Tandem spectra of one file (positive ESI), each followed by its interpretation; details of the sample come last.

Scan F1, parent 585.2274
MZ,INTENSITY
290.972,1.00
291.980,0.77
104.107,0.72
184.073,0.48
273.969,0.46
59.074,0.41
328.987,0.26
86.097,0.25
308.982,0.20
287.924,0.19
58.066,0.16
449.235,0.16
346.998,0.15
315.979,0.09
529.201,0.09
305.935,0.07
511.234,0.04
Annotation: Small ions: 104.107 C5H14NO+, 86.097 C5H12N+. Possible markers: 104.107 (choline). No confident formula. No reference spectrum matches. RT 14.0 min.

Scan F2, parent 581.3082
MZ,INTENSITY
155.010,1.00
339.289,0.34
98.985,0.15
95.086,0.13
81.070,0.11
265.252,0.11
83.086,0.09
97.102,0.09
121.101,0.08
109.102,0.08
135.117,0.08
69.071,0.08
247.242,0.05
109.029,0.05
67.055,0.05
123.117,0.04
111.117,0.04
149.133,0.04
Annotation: A weak lead: LPI 18:1, C27H51O12P, [M+H-H2O]+. RT 13.6 min.
Peak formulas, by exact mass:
m/z 265.252 C18H33O+
m/z 247.242 C18H31+
m/z 155.010 C3H8O5P+
m/z 135.117 C10H15+
m/z 123.117 C9H15+
m/z 121.101 C9H13+
m/z 109.102 C8H13+
m/z 109.029 C6H5O2+
m/z 98.985 H4O4P+
m/z 97.102 C7H13+
m/z 95.086 C7H11+
m/z 83.086 C6H11+
m/z 81.070 C6H9+
m/z 69.071 C5H9+
m/z 67.055 C5H7+

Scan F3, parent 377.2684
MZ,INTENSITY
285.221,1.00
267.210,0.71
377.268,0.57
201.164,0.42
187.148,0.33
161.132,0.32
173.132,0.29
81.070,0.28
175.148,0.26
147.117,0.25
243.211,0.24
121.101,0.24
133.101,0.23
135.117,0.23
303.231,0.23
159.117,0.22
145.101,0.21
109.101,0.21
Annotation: Ion formula C23H37O4+; adduct and structure open. RT 14.1 min.
Peak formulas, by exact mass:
m/z 377.268 precursor
m/z 243.211 C18H27+
m/z 201.164 C15H21+
m/z 187.148 C14H19+
m/z 175.148 C13H19+
m/z 173.132 C13H17+
m/z 161.132 C12H17+
m/z 159.117 C12H15+
m/z 147.117 C11H15+
m/z 145.101 C11H13+
m/z 135.117 C10H15+
m/z 133.101 C10H13+
m/z 121.101 C9H13+
m/z 109.101 C8H13+
m/z 81.070 C6H9+

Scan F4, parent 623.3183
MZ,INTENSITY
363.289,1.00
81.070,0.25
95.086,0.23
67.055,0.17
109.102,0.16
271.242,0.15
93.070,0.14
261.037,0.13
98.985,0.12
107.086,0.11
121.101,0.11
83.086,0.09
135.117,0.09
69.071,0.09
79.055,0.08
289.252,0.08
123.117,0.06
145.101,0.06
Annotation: Ion formula C29H52O12P+; adduct and structure open. Likely class: Glycerophospholipids. RT 13.1 min.
Peak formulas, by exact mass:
m/z 145.101 C11H13+
m/z 135.117 C10H15+
m/z 123.117 C9H15+
m/z 121.101 C9H13+
m/z 109.102 C8H13+
m/z 107.086 C8H11+
m/z 98.985 H4O4P+
m/z 95.086 C7H11+
m/z 93.070 C7H9+
m/z 83.086 C6H11+
m/z 81.070 C6H9+
m/z 79.055 C6H7+
m/z 69.071 C5H9+
m/z 67.055 C5H7+

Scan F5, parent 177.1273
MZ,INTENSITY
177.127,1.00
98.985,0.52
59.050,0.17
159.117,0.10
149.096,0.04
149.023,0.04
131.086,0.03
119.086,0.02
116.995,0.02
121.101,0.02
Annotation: Ion formula C12H17O+; adduct and structure open. RT 13.3 min.

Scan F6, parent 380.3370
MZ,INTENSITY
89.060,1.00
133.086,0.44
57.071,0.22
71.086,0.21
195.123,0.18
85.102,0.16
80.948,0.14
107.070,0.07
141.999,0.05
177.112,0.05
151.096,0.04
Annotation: Likely 3,6,9,12-Tetraoxatetracosan-1-ol, CCCCCCCCCCCCOCCOCCOCCOCCO or a close isomer (C20H42O5, [M+NH4]+). Likely class: Organooxygen compounds. RT 13.6 min.
Peak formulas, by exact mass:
m/z 195.123 C8H19O5+
m/z 151.096 C6H15O4+
m/z 107.070 C4H11O3+
m/z 85.102 C6H13+
m/z 71.086 C5H11+
m/z 57.071 C4H9+
Structure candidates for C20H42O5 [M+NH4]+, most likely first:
3,6,9,12-Tetraoxatetracosan-1-ol, CCCCCCCCCCCCOCCOCCOCCOCCO (0.70)
2-[2-[2-[2-(5-methylundecoxy)ethoxy]ethoxy]ethoxy]ethanol, CCCCCCC(C)CCCCOCCOCCOCCOCCO (0.05)
other (0.25)

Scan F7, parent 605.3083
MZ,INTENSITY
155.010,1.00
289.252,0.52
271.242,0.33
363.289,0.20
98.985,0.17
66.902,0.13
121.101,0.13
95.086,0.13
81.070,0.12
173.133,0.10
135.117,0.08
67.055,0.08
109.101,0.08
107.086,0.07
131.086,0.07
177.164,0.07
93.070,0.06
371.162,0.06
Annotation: Ion formula probably C29H50O11P+. RT 13.2 min.
Peak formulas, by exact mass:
m/z 371.162 C18H28O6P+
m/z 177.164 C13H21+
m/z 173.133 C13H17+
m/z 155.010 C3H8O5P+
m/z 135.117 C10H15+
m/z 131.086 C10H11+
m/z 121.101 C9H13+
m/z 109.101 C8H13+
m/z 107.086 C8H11+
m/z 98.985 H4O4P+
m/z 95.086 C7H11+
m/z 93.070 C7H9+
m/z 81.070 C6H9+
m/z 67.055 C5H7+

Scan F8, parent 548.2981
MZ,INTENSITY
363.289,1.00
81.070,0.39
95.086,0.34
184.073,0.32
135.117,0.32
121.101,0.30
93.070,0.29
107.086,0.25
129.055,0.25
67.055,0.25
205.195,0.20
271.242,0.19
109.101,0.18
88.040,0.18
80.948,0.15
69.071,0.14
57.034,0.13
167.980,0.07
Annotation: Ion formula C26H47NO9P+; adduct and structure open. Likely class: Glycerophospholipids. RT 13.2 min.
Peak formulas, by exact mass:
m/z 271.242 C20H31+
m/z 205.195 C15H25+
m/z 184.073 C5H15NO4P+
m/z 135.117 C10H15+
m/z 129.055 C6H9O3+
m/z 121.101 C9H13+
m/z 109.101 C8H13+
m/z 107.086 C8H11+
m/z 95.086 C7H11+
m/z 93.070 C7H9+
m/z 88.040 C3H6NO2+
m/z 81.070 C6H9+
m/z 69.071 C5H9+
m/z 67.055 C5H7+
m/z 57.034 C3H5O+

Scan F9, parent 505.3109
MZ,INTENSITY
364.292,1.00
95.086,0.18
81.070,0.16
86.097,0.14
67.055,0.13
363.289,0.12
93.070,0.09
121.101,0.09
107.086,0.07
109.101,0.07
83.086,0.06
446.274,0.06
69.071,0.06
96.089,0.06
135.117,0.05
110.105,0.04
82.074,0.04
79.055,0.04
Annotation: Ion formula C25H47NO7P+; adduct and structure open. What was isolated is the M+1 isotope of that ion. RT 13.9 min.

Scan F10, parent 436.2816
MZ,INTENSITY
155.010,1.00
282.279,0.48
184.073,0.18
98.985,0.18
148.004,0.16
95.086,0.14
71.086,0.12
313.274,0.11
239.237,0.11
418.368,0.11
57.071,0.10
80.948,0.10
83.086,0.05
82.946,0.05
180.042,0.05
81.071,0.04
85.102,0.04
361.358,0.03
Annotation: Likely the lipid LPE 16:0 (C21H44NO7P, [M+H-H2O]+). RT 14.2 min.
Peak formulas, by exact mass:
m/z 313.274 C19H37O3+
m/z 282.279 C18H36NO+
m/z 239.237 C16H31O+
m/z 184.073 C5H15NO4P+
m/z 180.042 C5H11NO4P+
m/z 155.010 C3H8O5P+
m/z 98.985 H4O4P+
m/z 95.086 C7H11+
m/z 83.086 C6H11+
m/z 71.086 C5H11+
m/z 57.071 C4H9+

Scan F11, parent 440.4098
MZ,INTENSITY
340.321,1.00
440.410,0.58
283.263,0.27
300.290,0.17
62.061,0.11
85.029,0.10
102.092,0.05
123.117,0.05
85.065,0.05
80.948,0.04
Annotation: Likely formula C27H53NO3 ([M+H]+, ion C27H54NO3+). RT 14.0 min.

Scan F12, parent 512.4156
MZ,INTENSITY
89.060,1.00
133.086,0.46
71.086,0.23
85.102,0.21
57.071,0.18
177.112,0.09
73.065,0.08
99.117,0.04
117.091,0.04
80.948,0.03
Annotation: Tentatively Dodecylheptaglycol, CCCCCCCCCCCCOCCOCCOCCOCCOCCOCCOCCO or a related isomer (C26H54O8, [M+NH4]+). Likely class: Organooxygen compounds. RT 13.1 min.
Peak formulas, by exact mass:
m/z 177.112 C8H17O4+
m/z 133.086 C6H13O3+
m/z 99.117 C7H15+
m/z 89.060 C4H9O2+
m/z 85.102 C6H13+
m/z 73.065 C4H9O+
m/z 71.086 C5H11+
m/z 57.071 C4H9+
Structure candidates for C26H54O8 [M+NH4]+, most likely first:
Dodecylheptaglycol, CCCCCCCCCCCCOCCOCCOCCOCCOCCOCCOCCO (0.33)
other (0.67)

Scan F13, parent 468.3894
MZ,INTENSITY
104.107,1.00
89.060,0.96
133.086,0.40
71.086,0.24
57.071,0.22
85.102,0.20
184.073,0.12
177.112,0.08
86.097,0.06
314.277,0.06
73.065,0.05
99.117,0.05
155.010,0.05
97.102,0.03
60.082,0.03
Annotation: Ion formula C24H54NO7+; adduct and structure open. Likely class: Organooxygen compounds. A better scan would help confirm this. RT 13.2 min.
Peak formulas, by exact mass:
m/z 99.117 C7H15+
m/z 85.102 C6H13+
m/z 73.065 C4H9O+
m/z 71.086 C5H11+
m/z 57.071 C4H9+

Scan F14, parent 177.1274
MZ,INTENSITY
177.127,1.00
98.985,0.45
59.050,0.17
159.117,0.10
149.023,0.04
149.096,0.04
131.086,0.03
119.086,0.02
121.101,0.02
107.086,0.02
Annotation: Ion formula C12H17O+; adduct and structure open. RT 13.9 min.

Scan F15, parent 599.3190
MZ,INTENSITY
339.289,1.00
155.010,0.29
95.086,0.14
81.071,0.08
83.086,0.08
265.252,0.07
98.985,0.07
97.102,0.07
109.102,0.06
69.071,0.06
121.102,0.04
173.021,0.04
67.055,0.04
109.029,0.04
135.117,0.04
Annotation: Ion formula C27H52O12P+; adduct and structure open. RT 13.6 min.

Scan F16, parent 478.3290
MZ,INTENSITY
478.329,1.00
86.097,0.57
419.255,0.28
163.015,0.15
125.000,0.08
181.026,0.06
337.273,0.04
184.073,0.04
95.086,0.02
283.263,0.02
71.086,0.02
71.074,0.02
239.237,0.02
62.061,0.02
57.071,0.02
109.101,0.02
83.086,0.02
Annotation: Likely the lipid LPC 16:0 (C24H50NO7P, [M+H-H2O]+). RT 13.9 min.
Peak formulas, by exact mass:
m/z 478.329 precursor
m/z 419.255 C21H40O6P+ (loss of C3H9N)
m/z 184.073 C5H15NO4P+
m/z 181.026 C5H10O5P+
m/z 163.015 C5H8O4P+
m/z 125.000 C2H6O4P+
m/z 95.086 C7H11+
m/z 86.097 C5H12N+
m/z 71.086 C5H11+

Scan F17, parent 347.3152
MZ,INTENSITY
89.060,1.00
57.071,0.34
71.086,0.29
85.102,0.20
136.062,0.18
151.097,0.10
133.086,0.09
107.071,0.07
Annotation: Likely 2-[2-(2-tetradecoxyethoxy)ethoxy]ethanol, CCCCCCCCCCCCCCOCCOCCOCCO or a close isomer (C20H42O4, [M+H]+). Likely class: Organooxygen compounds. RT 13.8 min.
Peak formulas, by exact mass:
m/z 151.097 C6H15O4+
m/z 107.071 C4H11O3+
m/z 85.102 C6H13+
m/z 71.086 C5H11+
m/z 57.071 C4H9+
Structure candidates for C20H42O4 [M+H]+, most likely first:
2-[2-(2-tetradecoxyethoxy)ethoxy]ethanol, CCCCCCCCCCCCCCOCCOCCOCCO (0.70)
other (0.30)

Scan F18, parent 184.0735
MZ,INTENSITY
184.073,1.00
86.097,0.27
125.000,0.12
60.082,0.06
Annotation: Ion formula C5H15NO4P+; adduct and structure open. RT 14.1 min.
Peak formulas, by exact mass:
m/z 184.073 precursor
m/z 125.000 C2H6O4P+ (loss of C3H9N)
m/z 86.097 C5H12N+ (loss of H3PO4)
m/z 60.082 C3H10N+
Structure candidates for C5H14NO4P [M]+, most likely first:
Phosphocholine, C[N+](C)(C)CCOP(=O)([O-])O (0.48)
other (0.52)

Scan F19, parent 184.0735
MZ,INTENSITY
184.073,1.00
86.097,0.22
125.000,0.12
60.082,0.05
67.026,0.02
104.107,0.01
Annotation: Ion formula C5H15NO4P+; adduct and structure open. RT 13.6 min.
Peak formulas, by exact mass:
m/z 184.073 precursor
m/z 125.000 C2H6O4P+ (loss of C3H9N)
m/z 104.107 C5H14NO+ (loss of HPO3)
m/z 86.097 C5H12N+ (loss of H3PO4)
m/z 60.082 C3H10N+
Structure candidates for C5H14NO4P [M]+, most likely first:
Phosphocholine, C[N+](C)(C)CCOP(=O)([O-])O (0.48)
other (0.52)

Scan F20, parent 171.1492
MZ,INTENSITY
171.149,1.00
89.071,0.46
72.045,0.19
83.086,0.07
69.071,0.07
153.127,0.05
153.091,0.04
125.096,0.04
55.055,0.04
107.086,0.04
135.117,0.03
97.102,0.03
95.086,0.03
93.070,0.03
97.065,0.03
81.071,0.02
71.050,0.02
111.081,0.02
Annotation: Tentatively 3-Cyclohexyl-1,1-dimethylurea, CN(C)C(=O)NC1CCCCC1 or a related isomer (C9H18N2O, [M+H]+). RT 13.5 min.
Peak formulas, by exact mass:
m/z 171.149 precursor
m/z 125.096 C8H13O+ (loss of CH6N2)
m/z 111.081 C7H11O+ (loss of C2H8N2)
m/z 107.086 C8H11+ (loss of CH8N2O)
m/z 97.102 C7H13+ (loss of C2H6N2O)
m/z 97.065 C6H9O+ (loss of C3H10N2)
m/z 95.086 C7H11+ (loss of C2H8N2O)
m/z 93.070 C7H9+ (loss of C2H10N2O)
m/z 89.071 C3H9N2O+ (loss of C6H10)
m/z 83.086 C6H11+ (loss of C3H8N2O)
m/z 81.071 C6H9+ (loss of C3H10N2O)
m/z 72.045 C3H6NO+ (loss of C6H13N)
m/z 71.050 C4H7O+
m/z 69.071 C5H9+
m/z 55.055 C4H7+
Structure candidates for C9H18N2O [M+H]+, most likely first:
3-Cyclohexyl-1,1-dimethylurea, CN(C)C(=O)NC1CCCCC1 (0.30)
other (0.70)

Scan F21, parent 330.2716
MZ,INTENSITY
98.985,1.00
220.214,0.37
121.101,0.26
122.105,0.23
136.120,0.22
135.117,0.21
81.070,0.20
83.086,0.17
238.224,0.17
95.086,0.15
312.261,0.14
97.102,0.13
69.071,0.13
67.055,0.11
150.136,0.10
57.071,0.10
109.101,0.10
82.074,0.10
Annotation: Precursor loses H2O to 312.261. Small ions: 121.101 C9H13+, 109.101 C8H13+, 97.102 C7H13+, 95.086 C7H11+, 83.086 C6H11+, 81.070 C6H9+, 69.071 C5H9+, 67.055 C5H7+. No confident formula. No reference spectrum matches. RT 14.3 min.

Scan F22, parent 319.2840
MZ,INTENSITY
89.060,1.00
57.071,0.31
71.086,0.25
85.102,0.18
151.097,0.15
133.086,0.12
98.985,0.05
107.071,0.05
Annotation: Likely formula C18H38O4 ([M+H]+, ion C18H39O4+). Likely class: Organooxygen compounds. RT 13.7 min.
Peak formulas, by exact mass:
m/z 151.097 C6H15O4+
m/z 107.071 C4H11O3+
m/z 85.102 C6H13+
m/z 71.086 C5H11+
m/z 57.071 C4H9+
Structure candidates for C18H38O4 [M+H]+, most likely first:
Triethylene Glycol Monododecyl Ether, CCCCCCCCCCCCOCCOCCOCCO (0.30)
other (0.70)

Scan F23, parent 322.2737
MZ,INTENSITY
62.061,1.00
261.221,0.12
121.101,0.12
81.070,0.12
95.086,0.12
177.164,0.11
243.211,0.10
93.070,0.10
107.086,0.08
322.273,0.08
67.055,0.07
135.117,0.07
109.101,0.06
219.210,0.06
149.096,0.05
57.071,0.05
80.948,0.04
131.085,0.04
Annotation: A weak lead: NAE 18:3, C20H35NO2, [M+H]+. RT 13.9 min.
Peak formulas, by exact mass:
m/z 322.273 precursor
m/z 261.221 C18H29O+ (loss of C2H7NO)
m/z 243.211 C18H27+ (loss of C2H9NO2)
m/z 219.210 C16H27+
m/z 177.164 C13H21+
m/z 149.096 C10H13O+
m/z 135.117 C10H15+
m/z 131.085 C10H11+
m/z 121.101 C9H13+
m/z 109.101 C8H13+
m/z 107.086 C8H11+
m/z 95.086 C7H11+
m/z 93.070 C7H9+
m/z 81.070 C6H9+
m/z 67.055 C5H7+
m/z 62.061 C2H8NO+
m/z 57.071 C4H9+

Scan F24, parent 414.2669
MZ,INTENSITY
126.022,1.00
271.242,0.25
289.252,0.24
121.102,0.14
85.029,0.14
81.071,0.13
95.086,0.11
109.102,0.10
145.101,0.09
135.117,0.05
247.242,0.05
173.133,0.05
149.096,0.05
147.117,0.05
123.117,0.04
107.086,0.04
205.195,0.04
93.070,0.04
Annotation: A weak lead: FA 20:3 amide of taurine, C22H39NO4S, [M+H]+. RT 14.2 min.
Peak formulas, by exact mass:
m/z 271.242 C20H31+
m/z 247.242 C18H31+
m/z 173.133 C13H17+
m/z 149.096 C10H13O+
m/z 147.117 C11H15+
m/z 145.101 C11H13+
m/z 135.117 C10H15+
m/z 126.022 C2H8NO3S+
m/z 123.117 C9H15+
m/z 121.102 C9H13+
m/z 109.102 C8H13+
m/z 107.086 C8H11+
m/z 95.086 C7H11+
m/z 85.029 C4H5O2+
m/z 81.071 C6H9+

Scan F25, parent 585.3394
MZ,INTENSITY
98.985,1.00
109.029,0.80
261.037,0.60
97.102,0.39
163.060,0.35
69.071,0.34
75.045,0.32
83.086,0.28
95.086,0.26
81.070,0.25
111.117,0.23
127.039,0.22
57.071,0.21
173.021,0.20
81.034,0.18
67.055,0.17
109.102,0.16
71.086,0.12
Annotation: A weak lead: LPI O-18:1, C27H53O11P, [M+H]+. RT 14.2 min.
Peak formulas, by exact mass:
m/z 173.021 C3H10O6P+
m/z 163.060 C6H11O5+
m/z 127.039 C6H7O3+
m/z 111.117 C8H15+
m/z 109.102 C8H13+
m/z 109.029 C6H5O2+
m/z 98.985 H4O4P+
m/z 97.102 C7H13+
m/z 95.086 C7H11+
m/z 83.086 C6H11+
m/z 81.070 C6H9+
m/z 81.034 C5H5O+
m/z 75.045 C3H7O2+
m/z 71.086 C5H11+
m/z 69.071 C5H9+
m/z 67.055 C5H7+
m/z 57.071 C4H9+

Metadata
Study organism: Bathymodiolus antarcticus|1684310
MS platform: Q Exactive
Preparation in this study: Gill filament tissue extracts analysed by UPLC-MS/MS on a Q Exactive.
Sample metadata: material: gill filament
Project: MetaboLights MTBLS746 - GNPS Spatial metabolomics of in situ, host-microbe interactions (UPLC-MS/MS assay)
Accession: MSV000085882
